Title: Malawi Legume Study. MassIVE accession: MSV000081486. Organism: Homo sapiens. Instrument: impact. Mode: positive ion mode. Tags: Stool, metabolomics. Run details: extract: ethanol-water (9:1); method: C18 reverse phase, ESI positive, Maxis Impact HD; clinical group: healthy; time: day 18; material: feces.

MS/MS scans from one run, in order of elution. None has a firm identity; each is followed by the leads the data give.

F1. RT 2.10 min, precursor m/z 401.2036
(86.095,505)
(99.044,84) "C5H7O2+"
(110.071,76) "C5H8N3+"
(131.070,112) "C6H11O3+"
(132.101,999)
(143.083,121) "C6H11N2O2+"
(172.072,121) "C6H10N3O3+"
(173.106,93)
(177.057,79) "C10H9O3+"
(197.023,84)
(199.070,81)
(203.141,500) "C9H19N2O3+"
(204.115,84) "C11H14N3O+"
(204.150,81) "C12H18N3+"
(207.072,107) "C5H11N4O5+"
(215.978,104)
(224.109,247) "C15H14NO+"
(228.057,98)
(232.178,79)
(263.093,87) "C14H15O5+"
(270.095,107)
(275.164,95)
(294.103,81)
(320.091,93)
(334.084,90)
(344.099,79)
(353.195,81)
(355.182,115)
(355.960,95)
(358.008,168)
(359.027,81)
(361.014,107)
(378.106,79)
(378.745,81)
(399.305,135)
(401.205,362) "C17H29N4O7+ (precursor)"
ID: Best ion formula, uncertain: C17H29N4O7+. This scan alone may not settle the call. Confidence 0.77.

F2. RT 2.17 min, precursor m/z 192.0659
(118.064,21)
(128.049,53) "C9H6N+ (loss of CH2O2 + H2O)"
(132.048,25)
(146.061,999) "C9H8NO+ (loss of CH2O2)"
(147.063,80)
(174.055,334) "C10H8NO2+ (loss of H2O)"
(175.058,23)
(192.067,196) "C10H10NO3+ (precursor)"
ID: Likely (2-oxo-2,3-dihydro-1H-indol-3-yl)acetic acid, O=C(O)CC1C(O)=Nc2ccccc21 (C10H9NO3, [M+H]+). Confidence 0.78.
Candidates for C10H9NO3 [M+H]+, with the chance of each: 0.78 (2-oxo-2,3-dihydro-1H-indol-3-yl)acetic acid, O=C(O)CC1C(O)=Nc2ccccc21; 0.03 4-hydroxy-1,2-dihydroquinoline-2-carboxylic acid, O=C(O)C1C=C(O)c2ccccc2N1; 0.19 other

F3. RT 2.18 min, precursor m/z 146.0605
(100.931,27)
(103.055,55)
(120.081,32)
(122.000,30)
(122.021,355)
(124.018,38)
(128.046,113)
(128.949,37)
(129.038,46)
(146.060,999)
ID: Best ion formula, uncertain: C9H8NO+. May be an in-source fragment.

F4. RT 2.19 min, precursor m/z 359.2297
(101.069,172)
(117.102,215) "C5H13N2O+"
(118.109,78)
(129.103,76) "C6H13N2O+"
(132.100,248)
(135.119,71)
(147.057,76) "C8H7N2O+"
(149.086,68)
(152.076,66)
(161.020,89) "C4H5N2O5+"
(177.120,89)
(180.114,68) "C9H14N3O+"
(187.131,83)
(194.077,129) "C5H12N3O5+"
(197.131,114) "C10H17N2O2+"
(212.107,66) "C14H14NO+"
(223.106,101) "C6H15N4O5+"
(227.119,78) "C14H15N2O+"
(228.083,76)
(228.138,999)
(229.148,78)
(232.098,86)
(235.110,73)
(235.754,86)
(242.153,210)
(243.132,205)
(260.162,296) "C11H22N3O4+ (loss of C5H9NO)"
(261.164,124)
(321.077,83)
(329.655,91)
(332.151,76)
(338.022,68)
(341.111,81)
(342.186,94)
(342.208,126)
(344.652,71)
ID: Best ion formula, uncertain: C16H31N4O5+. This scan alone may not settle the call. Confidence 0.86.
Candidates for C16H30N4O5 [M+H]+, with the chance of each: 0.08 Val-Gln-Leu, CC(C)CC(NC(=O)C(CCC(N)=O)NC(=O)C(N)C(C)C)C(=O)O; 0.07 Val-Gln-Ile, CCC(C)C(NC(=O)C(CCC(N)=O)NC(=O)C(N)C(C)C)C(=O)O; 0.03 Gln-Val-Leu, CC(C)CC(NC(=O)C(NC(=O)C(N)CCC(N)=O)C(C)C)C(=O)O; 0.03 CCCC(N)C(=O)NC(CCC(N)=O)C(=O)NC(CC(C)C)C(=O)O (in silico); 0.79 other

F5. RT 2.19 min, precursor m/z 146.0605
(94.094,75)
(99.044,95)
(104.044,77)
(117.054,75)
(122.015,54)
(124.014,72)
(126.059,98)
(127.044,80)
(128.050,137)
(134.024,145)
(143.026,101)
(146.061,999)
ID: Best ion formula, uncertain: C9H8NO+. May be an in-source fragment.

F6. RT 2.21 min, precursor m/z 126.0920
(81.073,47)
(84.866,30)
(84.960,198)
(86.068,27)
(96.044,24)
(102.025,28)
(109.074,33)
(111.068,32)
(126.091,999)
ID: Best ion formula, uncertain: C7H12NO+.

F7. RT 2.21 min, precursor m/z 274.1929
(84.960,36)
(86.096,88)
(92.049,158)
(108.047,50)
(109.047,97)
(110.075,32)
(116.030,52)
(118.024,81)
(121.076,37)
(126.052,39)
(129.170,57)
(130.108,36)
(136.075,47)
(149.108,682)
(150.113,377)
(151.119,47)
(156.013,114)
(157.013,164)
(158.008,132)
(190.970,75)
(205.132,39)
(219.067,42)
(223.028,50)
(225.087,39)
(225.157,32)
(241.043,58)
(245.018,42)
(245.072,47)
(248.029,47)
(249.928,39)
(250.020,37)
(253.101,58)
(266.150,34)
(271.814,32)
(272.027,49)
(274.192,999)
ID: Low-mass fragments fit 86.096 C5H12N+. No confident formula. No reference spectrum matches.

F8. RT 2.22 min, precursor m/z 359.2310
(86.098,89) "C5H12N+"
(113.071,95) "C5H9N2O+"
(117.103,665) "C5H13N2O+"
(120.079,80)
(132.102,156) "C6H14NO2+"
(145.086,80) "C7H13O3+"
(152.072,132) "C8H10NO2+"
(163.082,138)
(170.094,80) "C7H12N3O2+"
(180.104,80) "C10H14NO2+"
(183.109,138) "C4H15N4O4+"
(194.079,123) "C5H12N3O5+"
(197.129,383) "C10H17N2O2+"
(211.107,276) "C10H15N2O3+"
(212.118,202) "C13H14N3+"
(217.115,110)
(220.029,104)
(228.028,89)
(228.133,999) "C10H18N3O3+"
(238.159,80)
(242.152,634) "C11H20N3O3+"
(243.100,104) "C10H15N2O5+"
(243.155,316)
(247.111,162)
(260.160,533) "C11H22N3O4+ (loss of C5H9NO)"
(270.146,80) "C12H20N3O4+ (loss of C4H11NO)"
(271.030,187)
(273.029,89)
(275.067,86)
(277.081,123)
(312.166,80)
(329.671,110)
(336.988,92)
(339.210,92)
(357.256,116)
(359.231,564) "C16H31N4O5+ (precursor)"
ID: Best ion formula, uncertain: C16H31N4O5+. Confidence 0.58.
Candidates for C16H30N4O5 [M+H]+, with the chance of each: 0.22 Val-Gln-Leu, CC(C)CC(NC(=O)C(CCC(N)=O)NC(=O)C(N)C(C)C)C(=O)O; 0.15 Val-Gln-Ile, CCC(C)C(NC(=O)C(CCC(N)=O)NC(=O)C(N)C(C)C)C(=O)O; 0.63 other

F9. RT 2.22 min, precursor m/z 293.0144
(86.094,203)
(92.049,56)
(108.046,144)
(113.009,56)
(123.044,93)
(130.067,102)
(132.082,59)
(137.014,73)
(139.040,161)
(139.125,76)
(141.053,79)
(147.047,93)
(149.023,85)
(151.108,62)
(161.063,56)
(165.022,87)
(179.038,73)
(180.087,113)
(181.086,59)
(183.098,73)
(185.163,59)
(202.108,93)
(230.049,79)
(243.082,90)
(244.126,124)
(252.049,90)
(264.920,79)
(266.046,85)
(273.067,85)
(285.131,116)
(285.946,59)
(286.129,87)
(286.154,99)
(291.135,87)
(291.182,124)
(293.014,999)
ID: Best ion formula, uncertain: C9H10N4NaO2S2+. This scan alone may not settle the call.

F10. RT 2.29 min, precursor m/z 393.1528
(120.087,18)
(130.052,24) "C5H8NO3+"
(144.822,18)
(156.098,18)
(164.932,17)
(204.078,23)
(204.096,20)
(207.091,17)
(211.146,17)
(215.084,45) "C12H11N2O2+"
(216.089,588)
(217.087,46)
(218.109,55)
(225.067,21)
(226.075,24)
(230.103,55)
(231.119,22)
(232.087,24) "C15H10N3+"
(240.089,212)
(241.095,74)
(246.096,40)
(258.100,21)
(268.087,92)
(279.134,32)
(300.109,320) "C14H14N5O3+ (loss of C2H7NO3)"
(301.113,47)
(333.132,29) "C14H17N6O4+ (loss of C2H4O2)"
(343.109,33)
(358.010,19)
(361.124,74) "C15H17N6O5+ (loss of CH4O)"
(362.130,34)
(375.139,104)
(375.202,21)
(375.667,19)
(391.223,23)
(393.154,999) "C16H21N6O6+ (precursor)"
ID: Tentatively COC(=O)NC(C(=O)OC)C(O)Cc1c(C)nc2n(C)c3nc[nH]c3c(=O)n12 (C16H20N6O6, [M+H]+). Likely class: Carboxylic acids and derivatives. Confidence 0.63.
Candidates for C16H20N6O6 [M+H]+, with the chance of each: 0.63 COC(=O)NC(C(=O)OC)C(O)Cc1c(C)nc2n(C)c3nc[nH]c3c(=O)n12; 0.03 COC(=O)NC(CC(O)c1c(C)nc2n(C)c3nc[nH]c3c(=O)n12)C(=O)OC (in silico); 0.34 other

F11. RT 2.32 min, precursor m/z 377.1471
(80.051,27) "C5H6N+"
(86.094,75)
(102.055,26) "C4H8NO2+"
(117.054,25) "C5H9O3+"
(124.113,29) "C8H14N+"
(149.062,76) "C9H9O2+"
(164.990,25)
(167.076,24)
(172.085,59)
(186.124,27) "C8H16N3O2+"
(193.011,27)
(195.042,68) "C8H7N2O4+"
(195.122,27)
(198.069,33)
(199.068,33)
(202.104,27)
(210.113,30) "C11H16NO3+"
(214.050,26) "C12H8NO3+"
(216.077,83) "C11H10N3O2+"
(230.926,42)
(243.028,37)
(243.089,403)
(244.092,43)
(261.121,33) "C9H17N4O5+"
(273.139,40)
(289.117,26) "C10H17N4O6+ (loss of C7H4)"
(312.067,25)
(313.207,29)
(316.124,30)
(331.068,32)
(336.675,30)
(346.652,25)
(352.037,30)
(368.126,39)
(369.015,26)
(377.146,999) "C17H21N4O6+ (precursor)"
ID: Tentatively Riboflavin, Cc1cc2nc3c(=O)[nH]c(=O)nc-3n(CC(O)C(O)C(O)CO)c2cc1C (C17H20N4O6, [M+H]+). Likely class: Pteridines and derivatives. Confidence 0.56.
Candidates for C17H20N4O6 [M+H]+, with the chance of each: 0.56 Riboflavin, Cc1cc2nc3c(=O)[nH]c(=O)nc-3n(CC(O)C(O)C(O)CO)c2cc1C; 0.06 Cc1ccc2c(nc3c(=O)[nH]c(=O)nc-3n2CC(O)C(O)C(O)CO)c1C; 0.38 other

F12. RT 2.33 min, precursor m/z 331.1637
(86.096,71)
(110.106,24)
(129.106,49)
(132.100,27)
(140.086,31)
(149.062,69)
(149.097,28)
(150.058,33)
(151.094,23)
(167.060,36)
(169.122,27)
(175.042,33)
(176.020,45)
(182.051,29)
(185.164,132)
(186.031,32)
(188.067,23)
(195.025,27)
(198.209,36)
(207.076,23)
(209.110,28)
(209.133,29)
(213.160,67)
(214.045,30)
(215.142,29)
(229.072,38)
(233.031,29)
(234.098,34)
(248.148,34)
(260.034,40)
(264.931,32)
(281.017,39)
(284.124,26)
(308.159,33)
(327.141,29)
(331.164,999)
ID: Best ion formula, uncertain: C18H23N2O4+. This scan alone may not settle the call.

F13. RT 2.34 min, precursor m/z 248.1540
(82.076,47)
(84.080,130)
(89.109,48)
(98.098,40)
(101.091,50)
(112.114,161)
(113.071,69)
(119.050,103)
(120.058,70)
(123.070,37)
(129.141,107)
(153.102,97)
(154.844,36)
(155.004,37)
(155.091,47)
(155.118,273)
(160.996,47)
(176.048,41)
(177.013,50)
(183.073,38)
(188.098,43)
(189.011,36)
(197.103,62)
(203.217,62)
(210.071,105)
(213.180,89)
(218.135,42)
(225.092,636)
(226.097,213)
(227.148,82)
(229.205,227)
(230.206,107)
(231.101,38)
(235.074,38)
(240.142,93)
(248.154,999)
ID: Low-mass fragments fit 129.141 C7H17N2+, 112.114 C7H14N+, 98.098 C6H12N+, 89.109 C4H13N2+. No confident formula. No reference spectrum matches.

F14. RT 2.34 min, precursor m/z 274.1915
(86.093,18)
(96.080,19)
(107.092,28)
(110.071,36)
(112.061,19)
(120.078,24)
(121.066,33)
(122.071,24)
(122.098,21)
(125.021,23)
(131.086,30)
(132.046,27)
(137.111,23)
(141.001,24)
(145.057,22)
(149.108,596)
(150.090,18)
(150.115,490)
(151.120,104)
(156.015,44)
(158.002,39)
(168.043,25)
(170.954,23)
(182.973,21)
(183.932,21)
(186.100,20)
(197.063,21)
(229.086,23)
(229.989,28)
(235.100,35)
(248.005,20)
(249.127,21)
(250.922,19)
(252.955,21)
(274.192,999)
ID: Ranked ion formulas (unconfirmed): C16H24N3O+ (50% of fragment height). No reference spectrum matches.

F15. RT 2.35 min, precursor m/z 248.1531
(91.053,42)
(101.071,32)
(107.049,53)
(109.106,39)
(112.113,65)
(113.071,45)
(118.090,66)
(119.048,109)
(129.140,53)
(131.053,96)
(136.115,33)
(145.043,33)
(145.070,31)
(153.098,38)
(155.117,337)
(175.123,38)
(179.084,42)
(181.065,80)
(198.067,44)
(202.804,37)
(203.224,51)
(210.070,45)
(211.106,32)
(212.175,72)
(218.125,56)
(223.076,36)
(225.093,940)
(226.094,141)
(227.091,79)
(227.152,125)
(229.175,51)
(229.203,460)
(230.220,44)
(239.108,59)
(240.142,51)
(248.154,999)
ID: Low-mass fragments fit 129.140 C7H17N2+, 112.113 C7H14N+. No confident formula. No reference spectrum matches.

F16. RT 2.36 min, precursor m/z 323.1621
(86.097,62) "C5H12N+"
(101.059,48) "C5H9O2+"
(120.081,137) "C8H10N+"
(124.076,999) "C7H10NO+"
(129.101,73) "C6H13N2O+"
(135.089,52)
(138.091,69) "C8H12NO+"
(143.116,48)
(144.993,58)
(163.098,60) "C7H15O4+"
(167.095,56)
(178.037,54)
(182.077,89)
(183.066,64) "C9H11O4+"
(193.045,73)
(195.065,85) "C10H11O4+"
(197.046,71) "C9H9O5+"
(211.126,58) "C14H15N2+"
(221.049,54)
(231.119,50)
(231.142,58)
(244.081,48)
(246.114,77) "C14H16NO3+ (loss of C2H7NO2)"
(252.877,48)
(254.151,77)
(257.766,73)
(259.157,66)
(270.822,50)
(276.031,52)
(289.104,56)
(293.066,52)
(299.098,50)
(301.097,48)
(306.138,133)
(306.188,56)
(321.187,102)
ID: Best ion formula, uncertain: C16H23N2O5+. This scan alone may not settle the call. Confidence 0.77.
